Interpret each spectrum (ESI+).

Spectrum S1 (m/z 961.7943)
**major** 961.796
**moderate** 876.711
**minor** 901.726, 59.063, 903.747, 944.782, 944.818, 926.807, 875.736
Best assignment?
Best ion formula, uncertain: C61H105N2O6+. Another ion of the same compound would help confirm this. Retention time: 599 s.

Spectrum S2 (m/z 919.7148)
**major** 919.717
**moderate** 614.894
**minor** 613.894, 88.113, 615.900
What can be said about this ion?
Best ion formula, uncertain: C57H100KO6+. Another ion of the same compound would help confirm this. Retention time: 616 s.

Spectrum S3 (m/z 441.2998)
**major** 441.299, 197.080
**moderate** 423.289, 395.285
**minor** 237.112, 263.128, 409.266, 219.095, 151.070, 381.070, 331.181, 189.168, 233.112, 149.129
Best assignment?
Precursor loses H2O to 423.289. Main product ions: 423.289 C28H39O3+, 263.128 C15H19O4+, 237.112 C13H17O4+, 197.080 C10H13O4+. Best ion formula, uncertain: C28H41O4+. Retention time: 597 s.

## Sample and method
Species: Mus musculus
Sample metadata: method: positive mode; health: muscular dystrophy model; material: tibialis anterior skeletal muscle; genotype: mdx/mTR mutant
Data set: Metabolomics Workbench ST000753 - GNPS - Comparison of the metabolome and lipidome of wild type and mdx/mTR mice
Keywords: Metabolomics Workbench, ST000753, MS analysis
